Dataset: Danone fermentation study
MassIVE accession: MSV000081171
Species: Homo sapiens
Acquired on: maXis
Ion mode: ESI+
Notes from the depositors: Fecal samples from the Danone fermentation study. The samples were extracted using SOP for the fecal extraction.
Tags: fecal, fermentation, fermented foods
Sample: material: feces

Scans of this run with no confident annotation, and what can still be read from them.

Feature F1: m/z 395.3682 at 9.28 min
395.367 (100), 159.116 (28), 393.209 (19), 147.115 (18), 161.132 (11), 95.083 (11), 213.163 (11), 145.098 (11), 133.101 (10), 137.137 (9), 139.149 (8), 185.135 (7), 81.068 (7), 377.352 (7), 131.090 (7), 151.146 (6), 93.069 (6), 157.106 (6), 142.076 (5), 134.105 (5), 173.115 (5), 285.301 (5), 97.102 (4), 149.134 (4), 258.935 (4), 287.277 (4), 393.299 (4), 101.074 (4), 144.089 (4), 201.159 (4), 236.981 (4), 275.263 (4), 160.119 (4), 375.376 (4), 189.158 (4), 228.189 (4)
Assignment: Tentative composition C29H47+.

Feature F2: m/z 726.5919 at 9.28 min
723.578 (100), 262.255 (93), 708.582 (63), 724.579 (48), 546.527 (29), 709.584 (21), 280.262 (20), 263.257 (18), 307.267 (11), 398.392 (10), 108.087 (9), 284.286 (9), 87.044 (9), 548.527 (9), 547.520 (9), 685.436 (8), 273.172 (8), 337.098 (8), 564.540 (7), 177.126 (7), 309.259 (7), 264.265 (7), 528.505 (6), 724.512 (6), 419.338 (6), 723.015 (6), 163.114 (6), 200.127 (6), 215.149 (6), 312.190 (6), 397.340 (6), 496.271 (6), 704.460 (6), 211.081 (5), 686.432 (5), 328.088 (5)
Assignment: Ion formula C42H80NO8+; adduct and structure open.

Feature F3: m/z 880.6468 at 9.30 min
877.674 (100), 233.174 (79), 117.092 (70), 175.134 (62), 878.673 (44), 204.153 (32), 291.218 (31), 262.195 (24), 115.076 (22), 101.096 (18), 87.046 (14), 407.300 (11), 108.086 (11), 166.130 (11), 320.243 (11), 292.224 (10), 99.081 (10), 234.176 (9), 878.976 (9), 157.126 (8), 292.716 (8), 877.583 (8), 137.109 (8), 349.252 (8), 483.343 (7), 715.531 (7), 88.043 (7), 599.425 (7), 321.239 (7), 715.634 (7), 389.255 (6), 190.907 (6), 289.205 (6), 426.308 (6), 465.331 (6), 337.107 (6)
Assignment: Small ions: 117.092 C6H13O2+, 101.096 C6H13O+, 99.081 C6H11O+. No formula scored well. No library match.

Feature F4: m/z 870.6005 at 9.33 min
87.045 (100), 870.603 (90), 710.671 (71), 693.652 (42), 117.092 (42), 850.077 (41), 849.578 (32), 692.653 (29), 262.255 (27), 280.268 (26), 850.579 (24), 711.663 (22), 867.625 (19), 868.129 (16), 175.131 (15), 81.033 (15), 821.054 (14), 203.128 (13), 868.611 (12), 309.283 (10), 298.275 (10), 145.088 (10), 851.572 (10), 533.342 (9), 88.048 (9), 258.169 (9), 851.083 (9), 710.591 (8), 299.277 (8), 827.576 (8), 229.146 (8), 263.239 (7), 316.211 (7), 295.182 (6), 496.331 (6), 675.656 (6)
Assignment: Small ions: 117.092 C6H13O2+, 87.045 C4H7O2+. No formula scored well. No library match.

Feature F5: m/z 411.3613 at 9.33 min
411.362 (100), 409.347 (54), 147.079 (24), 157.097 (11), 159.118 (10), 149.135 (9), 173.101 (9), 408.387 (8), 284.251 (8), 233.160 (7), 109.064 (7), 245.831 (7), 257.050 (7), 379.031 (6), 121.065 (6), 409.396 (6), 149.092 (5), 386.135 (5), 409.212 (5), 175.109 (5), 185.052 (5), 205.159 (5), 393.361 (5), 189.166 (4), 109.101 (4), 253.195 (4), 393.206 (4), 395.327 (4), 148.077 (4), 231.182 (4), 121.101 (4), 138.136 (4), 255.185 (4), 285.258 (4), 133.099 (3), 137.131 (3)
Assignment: Tentative composition C29H47O+.

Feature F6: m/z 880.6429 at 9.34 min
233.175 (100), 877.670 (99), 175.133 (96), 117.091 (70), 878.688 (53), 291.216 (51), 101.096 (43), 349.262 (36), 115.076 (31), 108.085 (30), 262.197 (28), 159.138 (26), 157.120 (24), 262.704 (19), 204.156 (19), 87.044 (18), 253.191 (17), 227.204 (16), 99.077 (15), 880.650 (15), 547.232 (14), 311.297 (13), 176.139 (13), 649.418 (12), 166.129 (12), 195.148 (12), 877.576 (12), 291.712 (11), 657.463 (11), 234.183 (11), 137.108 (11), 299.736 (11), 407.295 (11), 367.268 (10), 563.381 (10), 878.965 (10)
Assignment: Small ions: 137.108 C8H13N2+, 115.076 C6H11O2+, 87.044 C4H7O2+. No formula scored well. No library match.

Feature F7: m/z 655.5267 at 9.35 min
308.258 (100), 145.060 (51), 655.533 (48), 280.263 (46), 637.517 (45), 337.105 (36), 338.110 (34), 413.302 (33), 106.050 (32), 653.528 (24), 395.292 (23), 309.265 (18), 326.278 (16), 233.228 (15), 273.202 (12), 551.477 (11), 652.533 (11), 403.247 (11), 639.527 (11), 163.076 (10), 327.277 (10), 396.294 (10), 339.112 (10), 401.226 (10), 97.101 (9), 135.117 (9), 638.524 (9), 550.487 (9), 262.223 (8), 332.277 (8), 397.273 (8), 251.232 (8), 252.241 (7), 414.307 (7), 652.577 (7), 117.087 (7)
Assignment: [M+H]+ of C37H70N2O7; a weak lead is CC(C)CCCCCCCCCCCC(=O)OC(CCCCCCCCCCCC(C)C)CC(=O)NCC(=O)NC(CO)C(=O)O or something close to it. Likely class: Carboxylic acids and derivatives. This scan alone may not settle the call.
Assigned peaks: m/z 97.101 C7H13+ | m/z 106.050 C3H8NO3+ | m/z 135.117 C10H15+ | m/z 163.076 C10H11O2+ | m/z 233.228 C17H29+ | m/z 280.263 C18H34NO+ | m/z 308.258 C19H34NO2+ | m/z 395.292 C22H39N2O4+ | m/z 397.273 C21H37N2O5+ | m/z 403.247 C19H35N2O7+ | m/z 413.302 C22H41N2O5+ | m/z 551.477 C33H63N2O4+ | m/z 637.517 C37H69N2O6+ (loss of H2O) | m/z 655.533 C37H71N2O7+ precursor
Chance of each structure for C37H70N2O7 [M+H]+: CC(C)CCCCCCCCCCCC(=O)OC(CCCCCCCCCCCC(C)C)CC(=O)NCC(=O)NC(CO)C(=O)O: 0.28 | NAGlySer 15:0/17:0, CCCCCCCCCCCCCCC(=O)OC(CCCCCCCC)CCCCCCCC(=O)NCC(=O)NC(CO)C(=O)O: 0.03 | none of these: 0.69

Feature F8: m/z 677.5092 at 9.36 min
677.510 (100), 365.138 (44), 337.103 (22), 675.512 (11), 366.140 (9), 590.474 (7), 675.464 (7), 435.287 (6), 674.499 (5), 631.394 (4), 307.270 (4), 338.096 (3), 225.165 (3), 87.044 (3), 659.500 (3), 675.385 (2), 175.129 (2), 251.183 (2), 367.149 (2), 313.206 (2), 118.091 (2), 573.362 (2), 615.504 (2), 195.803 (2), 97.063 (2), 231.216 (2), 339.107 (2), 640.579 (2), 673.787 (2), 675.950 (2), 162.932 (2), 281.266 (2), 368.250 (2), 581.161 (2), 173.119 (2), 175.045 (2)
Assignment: Tentative composition C37H70N2NaO7+. This scan alone may not settle the call.

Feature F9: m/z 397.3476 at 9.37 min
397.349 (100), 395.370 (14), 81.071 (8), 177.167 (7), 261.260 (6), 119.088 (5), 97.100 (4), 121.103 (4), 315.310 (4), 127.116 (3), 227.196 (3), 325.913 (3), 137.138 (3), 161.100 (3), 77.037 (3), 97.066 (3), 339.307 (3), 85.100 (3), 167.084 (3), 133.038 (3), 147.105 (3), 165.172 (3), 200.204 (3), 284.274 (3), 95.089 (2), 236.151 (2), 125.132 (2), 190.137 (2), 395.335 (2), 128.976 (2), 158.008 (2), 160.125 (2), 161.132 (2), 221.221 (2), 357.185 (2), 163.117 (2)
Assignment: Tentative composition C28H45O+. This scan alone may not settle the call.

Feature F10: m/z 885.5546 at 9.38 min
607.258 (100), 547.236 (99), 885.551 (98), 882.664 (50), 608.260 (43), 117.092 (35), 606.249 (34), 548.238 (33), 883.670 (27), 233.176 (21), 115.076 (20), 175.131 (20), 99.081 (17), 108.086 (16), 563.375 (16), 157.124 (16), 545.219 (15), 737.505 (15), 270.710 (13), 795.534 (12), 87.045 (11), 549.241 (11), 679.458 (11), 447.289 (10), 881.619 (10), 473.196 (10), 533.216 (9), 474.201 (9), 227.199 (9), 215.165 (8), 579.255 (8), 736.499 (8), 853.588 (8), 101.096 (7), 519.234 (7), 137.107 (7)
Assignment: Ion C55H73N4O6+, likely [M+H]+ of C55H72N4O6; structure open. Likely class: Tetrapyrroles and derivatives.
Assigned peaks: m/z 87.045 C4H7O2+ | m/z 99.081 C6H11O+ | m/z 101.096 C6H13O+ | m/z 115.076 C6H11O2+ | m/z 117.092 C6H13O2+ | m/z 137.107 C8H13N2+ | m/z 215.165 C12H23O3+ | m/z 447.289 C30H39O3+ | m/z 474.201 C27H28N3O5+ | m/z 545.219 C33H29N4O4+ | m/z 547.236 C33H31N4O4+ | m/z 606.249 C35H34N4O6+• | m/z 607.258 C35H35N4O6+ | m/z 679.458 C43H59N4O3+ | m/z 885.551 C55H73N4O6+ precursor
Chance of each structure for C55H72N4O6 [M+H]+: Pheophytin-b, C=Cc1c(C)c2cc3nc(c4c5[nH]c(cc6nc(cc1[nH]2)C(C=O)=C6CC)c(C)c5C(=O)C4C(=O)OC)C(CCC(=O)OCC=C(C)CCCC(C)CCCC(C)CCCC(C)C)C3C: 0.30 | C=CC1=C(C)C2=NC1=CC1=NC(=CC3=NC4=C(C5=NC(=C2)C(C)C5CCC(=O)OCC=C(C)CCCC(C)CCCC(C)CCCC(C)C)C(O)(C(=O)OC)C(=O)C4=C3C)C(CC)=C1C: 0.04 | none of these: 0.66

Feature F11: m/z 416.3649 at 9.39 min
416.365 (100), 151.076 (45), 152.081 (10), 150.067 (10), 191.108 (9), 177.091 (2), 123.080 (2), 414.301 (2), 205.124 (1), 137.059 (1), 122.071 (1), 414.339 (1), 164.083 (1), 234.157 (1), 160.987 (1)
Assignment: Tentative formulas, best first: C24H51NO2P+ (score 0.10, explains 62%). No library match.

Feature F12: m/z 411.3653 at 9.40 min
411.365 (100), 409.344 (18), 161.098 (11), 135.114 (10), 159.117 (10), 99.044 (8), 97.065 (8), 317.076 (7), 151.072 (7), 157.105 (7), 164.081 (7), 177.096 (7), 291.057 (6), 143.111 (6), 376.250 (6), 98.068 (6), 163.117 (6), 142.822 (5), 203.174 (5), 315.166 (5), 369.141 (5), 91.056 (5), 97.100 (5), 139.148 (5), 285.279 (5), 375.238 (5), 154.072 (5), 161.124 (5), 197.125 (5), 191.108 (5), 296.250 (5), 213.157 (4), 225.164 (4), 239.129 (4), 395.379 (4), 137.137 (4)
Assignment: Small ions: 159.117 C12H15+, 139.148 C10H19+, 97.065 C6H9O+. No formula scored well. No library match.

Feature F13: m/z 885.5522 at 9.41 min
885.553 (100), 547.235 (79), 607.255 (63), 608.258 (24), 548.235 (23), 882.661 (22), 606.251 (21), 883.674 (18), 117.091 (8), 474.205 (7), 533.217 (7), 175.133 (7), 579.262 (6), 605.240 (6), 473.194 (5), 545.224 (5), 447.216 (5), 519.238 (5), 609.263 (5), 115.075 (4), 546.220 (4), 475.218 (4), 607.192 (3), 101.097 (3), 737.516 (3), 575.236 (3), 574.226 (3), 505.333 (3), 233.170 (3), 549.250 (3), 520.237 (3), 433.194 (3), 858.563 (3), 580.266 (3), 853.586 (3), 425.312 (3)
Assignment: Ion C55H73N4O6+, likely [M+H]+ of C55H72N4O6; structure open. Likely class: Tetrapyrroles and derivatives.
Assigned peaks: m/z 115.075 C6H11O2+ | m/z 117.091 C6H13O2+ | m/z 175.133 C9H19O3+ | m/z 475.218 C35H27N2+ | m/z 519.238 C32H31N4O3+ | m/z 533.217 C32H29N4O4+ | m/z 547.235 C33H31N4O4+ | m/z 579.262 C34H35N4O5+ | m/z 605.240 C35H33N4O6+ | m/z 606.251 C35H34N4O6+• | m/z 607.255 C35H35N4O6+ | m/z 885.553 C55H73N4O6+ precursor
Chance of each structure for C55H72N4O6 [M+H]+: C=CC1=C(C)C2=NC1=CC1=NC(=C(CC)C1=CO)C=c1[nH]c3c(c1C)C(=O)C(C(=O)OC)C=3C1=NC(=C2)C(C)C1CCC(=O)OCC=C(C)CCCC(C)CCCC(C)CCCC(C)C: 0.30 | C=CC1=C(C)C2=NC1=CC1=NC(=CC3=NC4=C(C5=NC(=C2)C(C)C5CCC(=O)OCC=C(C)CCCC(C)CCCC(C)CCCC(C)C)C(O)(C(=O)OC)C(=O)C4=C3C)C(CC)=C1C: 0.07 | C=CC1=C2C=C3N=C(C=c4[nH]c5c(c4C)C(=O)C(C(=O)OC)C=5C4=NC(=CC(=N2)C1=CO)C(C)C4CCC(=O)OCC=C(C)CCCC(C)CCCC(C)CCCC(C)C)C(CC)=C3C: 0.04 | none of these: 0.59

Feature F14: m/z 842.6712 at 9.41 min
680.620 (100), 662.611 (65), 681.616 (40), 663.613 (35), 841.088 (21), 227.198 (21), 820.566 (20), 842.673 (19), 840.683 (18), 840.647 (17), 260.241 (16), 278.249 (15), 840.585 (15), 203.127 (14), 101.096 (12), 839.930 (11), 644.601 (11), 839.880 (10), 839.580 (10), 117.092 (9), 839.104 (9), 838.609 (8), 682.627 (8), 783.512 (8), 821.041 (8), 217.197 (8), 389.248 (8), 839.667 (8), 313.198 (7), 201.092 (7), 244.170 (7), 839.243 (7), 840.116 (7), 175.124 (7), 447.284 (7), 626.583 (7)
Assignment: Ion C48H92NO10+, likely [M+H]+ of C48H91NO10; structure open. Likely class: Sphingolipids.
Assigned peaks: m/z 101.096 C6H13O+ | m/z 117.092 C6H13O2+ | m/z 201.092 C13H13O2+ | m/z 203.127 C10H19O4+ | m/z 244.170 C16H22NO+ | m/z 278.249 C18H32NO+ | m/z 389.248 C27H33O2+ | m/z 644.601 C42H78NO3+ | m/z 662.611 C42H80NO4+ | m/z 680.620 C42H82NO5+ | m/z 681.616 C46H81O3+ | m/z 842.673 C48H92NO10+ precursor

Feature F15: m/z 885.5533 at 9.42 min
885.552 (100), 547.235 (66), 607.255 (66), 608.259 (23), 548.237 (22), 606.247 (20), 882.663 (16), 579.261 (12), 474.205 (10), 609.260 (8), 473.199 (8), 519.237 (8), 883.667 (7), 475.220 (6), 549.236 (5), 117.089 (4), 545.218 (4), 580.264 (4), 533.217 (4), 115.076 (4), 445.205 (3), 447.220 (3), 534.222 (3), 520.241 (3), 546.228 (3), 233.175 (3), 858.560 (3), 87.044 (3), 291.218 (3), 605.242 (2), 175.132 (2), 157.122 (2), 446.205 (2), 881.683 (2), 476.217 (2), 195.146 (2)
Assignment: Ion C55H73N4O6+, likely [M+H]+ of C55H72N4O6; structure open. Likely class: Tetrapyrroles and derivatives.
Assigned peaks: m/z 115.076 C6H11O2+ | m/z 233.175 C12H25O4+ | m/z 475.220 C35H27N2+ | m/z 519.237 C29H33N3O6+• | m/z 533.217 C32H29N4O4+ | m/z 545.218 C33H29N4O4+ | m/z 546.228 C35H32NO5+ | m/z 547.235 C33H31N4O4+ | m/z 579.261 C34H35N4O5+ | m/z 606.247 C35H34N4O6+• | m/z 607.255 C35H35N4O6+ | m/z 885.552 C55H73N4O6+ precursor
Chance of each structure for C55H72N4O6 [M+H]+: C=CC1=C(C)C2=NC1=CC1=NC(=C(CC)C1=CO)C=c1[nH]c3c(c1C)C(=O)C(C(=O)OC)C=3C1=NC(=C2)C(C)C1CCC(=O)OCC=C(C)CCCC(C)CCCC(C)CCCC(C)C: 0.30 | C=CC1=C(C)C2=NC1=CC1=NC(=CC3=NC4=C(C5=NC(=C2)C(C)C5CCC(=O)OCC=C(C)CCCC(C)CCCC(C)CCCC(C)C)C(O)(C(=O)OC)C(=O)C4=C3C)C(CC)=C1C: 0.07 | C=CC1=C2C=C3N=C(C=c4[nH]c5c(c4C)C(=O)C(C(=O)OC)C=5C4=NC(=CC(=N2)C1=CO)C(C)C4CCC(=O)OCC=C(C)CCCC(C)CCCC(C)CCCC(C)C)C(CC)=C3C: 0.04 | none of these: 0.59

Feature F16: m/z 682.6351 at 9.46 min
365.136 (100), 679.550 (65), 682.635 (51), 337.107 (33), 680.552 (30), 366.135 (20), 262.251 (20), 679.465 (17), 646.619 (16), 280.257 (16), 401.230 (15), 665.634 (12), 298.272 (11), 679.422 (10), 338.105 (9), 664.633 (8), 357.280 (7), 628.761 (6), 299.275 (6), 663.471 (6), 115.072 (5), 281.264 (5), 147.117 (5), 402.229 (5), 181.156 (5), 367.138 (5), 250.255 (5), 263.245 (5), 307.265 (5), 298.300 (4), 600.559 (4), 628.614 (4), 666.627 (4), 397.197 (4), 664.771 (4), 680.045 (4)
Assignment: Ion formula C42H84NO5+; adduct and structure open. This scan alone may not settle the call.
